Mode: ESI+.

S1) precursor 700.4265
89.0602 50 C4H9O2+
105.0705 100 C8H9+
133.0866 39 C6H13O3+
139.1344 9
152.8309 9
177.1124 21 C8H17O4+
180.0741 10
225.1284 16
269.1555 40
313.1815 17 C23H23N+•
482.5702 10
498.8103 10
503.9201 10
594.8525 11
683.4048 52
700.4312 47 precursor
Assignment: C36H62NO12+; most likely C36H58O12 as [M+NH4]+. No structure assigned. Retention time: 10.1 min.
Ranked candidates for C36H58O12 [M+NH4]+: CC(c1ccccc1)c1ccc(OCCOCCOCCOCCOCCOCCOCCOCCOCCOCCOCCO)cc1 (in silico): 9% | OCCOCCOCCOCCOCCOCCOCCOCCOCCOCCOCCOc1ccc(CCc2ccccc2)cc1 (in silico): 4% | none of these: 87%

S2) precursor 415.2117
70.0650 6
91.0542 4 C7H7+
119.0854 100 C9H11+
Assignment: Composition C24H31O6+; not identified further. Retention time: 10.1 min.
Ranked candidates: Schizandrin, COc1cc2c(c(OC)c1OC)-c1c(cc(OC)c(OC)c1OC)CC(C)(O)C(C)C2 as [M+H-H2O]+: 29% | CCc1ccc(C2OC3COC(c4ccc(CC)cc4)OC3C(C(O)CO)O2)cc1 as [M+H]+: 5% | none of these: 66%

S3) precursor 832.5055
89.0596 46 C4H9O2+
105.0698 100 C8H9+
139.1636 37
269.1541 59 C18H21O2+
751.6220 58
815.4775 85 C42H71O15+ (loss of NH3)
832.5051 90 precursor
Assignment: C42H74NO15+; most likely C42H70O15 as [M+NH4]+. No structure assigned. This scan alone may not settle the call. Retention time: 10.1 min.

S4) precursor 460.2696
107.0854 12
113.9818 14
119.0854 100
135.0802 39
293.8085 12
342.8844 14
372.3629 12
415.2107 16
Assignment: Precursor loses C2H7N to 415.2107. Candidate ion formulas, none certain: C26H38NO6+, score 0.79. Assuming C26H38NO6+: fragment formulas: 415.2107 C24H31O6+, 135.0802 C9H11O+, 119.0854 C9H11+, 113.9818 C3NO4+, 107.0854 C8H11+. Retention time: 10.2 min.

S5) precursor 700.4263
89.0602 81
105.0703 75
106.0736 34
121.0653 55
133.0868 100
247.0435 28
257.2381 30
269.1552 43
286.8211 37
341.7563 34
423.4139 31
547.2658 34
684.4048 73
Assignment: Composition C36H62NO12+; not identified further. This scan alone may not settle the call. Retention time: 10.2 min.

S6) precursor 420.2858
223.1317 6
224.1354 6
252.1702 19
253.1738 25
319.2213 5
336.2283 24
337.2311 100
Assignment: Tentative composition C23H38N3O4+. This scan alone may not settle the call. Some main peaks are unassigned, so the spectrum may be mixed. Retention time: 10.2 min.

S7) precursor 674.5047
115.0750 22 C6H11O2+
117.0908 100 C6H13O2+
175.1327 52 C9H19O3+
219.9768 18
233.1747 42 C12H25O4+
382.8301 19
395.9381 22
546.3279 43
603.7914 25
629.3600 36
674.5078 27 precursor
Assignment: [M+NH4]+ of C33H68O12; best candidate, uncertain: PPG (11), CC(O)COC(C)COC(C)COC(C)COC(C)COC(C)COC(C)COC(C)COC(C)COC(C)COC(C)CO. This scan alone may not settle the call. Retention time: 10.2 min.
Ranked candidates for C33H68O12 [M+NH4]+: PPG (11), CC(O)COC(C)COC(C)COC(C)COC(C)COC(C)COC(C)COC(C)COC(C)COC(C)COC(C)CO: 66% | none of these: 34%

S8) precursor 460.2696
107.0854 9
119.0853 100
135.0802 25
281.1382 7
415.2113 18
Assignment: Precursor loses C2H7N to 415.2113. Candidate ion formulas, none certain: C26H38NO6+, score 0.87. Assuming C26H38NO6+: fragments: 415.2113 C24H31O6+, 281.1382 C15H21O5+, 135.0802 C9H11O+, 119.0853 C9H11+, 107.0854 C8H11+. Retention time: 10.3 min.

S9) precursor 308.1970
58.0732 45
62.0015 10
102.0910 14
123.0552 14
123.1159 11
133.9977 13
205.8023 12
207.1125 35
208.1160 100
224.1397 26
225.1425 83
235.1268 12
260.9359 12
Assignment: Composition C16H26N3O3+; not identified further. This scan alone may not settle the call. Some main peaks are unassigned, so the spectrum may be mixed. Retention time: 10.4 min.

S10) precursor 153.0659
53.0386 8 C4H5+
53.9593 2
78.0340 2 C5H4N+ (loss of C2H5NO2)
80.0494 9 C5H6N+ (loss of C2H3NO2)
84.0443 2 C4H6NO+ (loss of C3H3NO)
91.9486 2
92.0494 31 C6H6N+ (loss of CH3NO2)
95.0129 2 C5H3O2+ (loss of C2H6N2)
96.0444 5 C5H6NO+ (loss of C2H3NO)
108.0444 9 C6H6NO+ (loss of CH3NO)
110.0600 13 C6H8NO+ (loss of HNCO)
122.0236 2 C6H4NO2+ (loss of CH5N)
126.0550 18 C6H8NO2+ (loss of HCN)
135.0558 2 C7H7N2O+ (loss of H2O)
135.0918 3
136.0394 3 C7H6NO2+ (loss of NH3)
153.0660 100 precursor
Assignment: Likely N1-Methyl-4-pyridone-3-carboxamide, Cn1ccc(=O)c(C(N)=O)c1 (C7H8N2O2, [M+H]+). Class: Pyridines and derivatives. Retention time: 10.5 min.
Ranked candidates for C7H8N2O2 [M+H]+: N1-Methyl-4-pyridone-3-carboxamide, Cn1ccc(=O)c(C(N)=O)c1: 76% | N1-Methyl-2-pyridone-5-carboxamide, Cn1cc(C(N)=O)ccc1=O: 19% | none of these: 5%

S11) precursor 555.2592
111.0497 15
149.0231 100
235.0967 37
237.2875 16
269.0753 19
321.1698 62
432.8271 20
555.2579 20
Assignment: Candidate ion formulas, none certain: C31H39O9+, score 0.53. Top candidate: [M+H]+ of C31H38O9. Assuming C31H39O9+: assigned ions: 321.1698 C18H25O5+, 235.0967 C13H15O4+, 149.0231 C8H5O3+. Retention time: 10.5 min.

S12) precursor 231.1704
55.0542 9 C4H7+
69.0697 9 C5H9+
72.0806 54 C4H10N+
86.0962 100 C5H12N+
126.0909 4 C7H12NO+
162.8527 4
231.1689 4 precursor
Assignment: Tentatively H-Ile-Val-OH, CCC(C)C(N)C(=O)NC(C(=O)O)C(C)C or a related isomer (C11H22N2O3, [M+H]+). Class: Carboxylic acids and derivatives. Retention time: 10.5 min.
Ranked candidates for C11H22N2O3 [M+H]+: H-Ile-Val-OH, CCC(C)C(N)C(=O)NC(C(=O)O)C(C)C: 28% | Leucylvaline, CC(C)CC(N)C(=O)NC(C(=O)O)C(C)C: 6% | none of these: 66%

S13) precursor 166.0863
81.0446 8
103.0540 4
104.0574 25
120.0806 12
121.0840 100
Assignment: Composition C9H12NO2+; not identified further. Some main peaks are unassigned, so the spectrum may be mixed. Retention time: 10.6 min.

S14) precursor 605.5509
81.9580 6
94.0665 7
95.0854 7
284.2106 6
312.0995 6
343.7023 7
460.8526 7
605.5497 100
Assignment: Tentative composition C39H73O4+. This scan alone may not settle the call. Retention time: 10.6 min.

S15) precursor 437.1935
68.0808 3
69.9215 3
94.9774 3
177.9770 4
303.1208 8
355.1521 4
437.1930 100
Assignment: C24H30NaO6+; most likely C24H30O6 as [M+Na]+. No structure assigned. Retention time: 10.6 min.

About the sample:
Organism: Bifidobacterium longum
Instrument: Orbitrap Fusion Lumos
Preparation in this study: Culture extracted with methanol-water (4:1); reverse-phase C18 LC-MS, positive electrospray, Orbitrap Fusion Lumos.
Study design: Bifidobacterium longum was grown for 8 hours with or without a bile salt hydrolase inhibitor (GR-7) and with cholic acid and deoxycholic acid. The study examines how inhibiting bile salt hydrolase changes the metabolome, with media and blank controls.
Extract: methanol-water (4:1)
Method: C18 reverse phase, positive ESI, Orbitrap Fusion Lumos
Time: 8 hours
Material: culture
Treatment: GR-7 (bile salt hydrolase inhibitor) with cholic acid and deoxycholic acid
Project: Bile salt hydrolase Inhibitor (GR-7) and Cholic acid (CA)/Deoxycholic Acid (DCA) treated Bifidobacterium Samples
Tags: Bifidobacterium, Bile Acids, GR-7
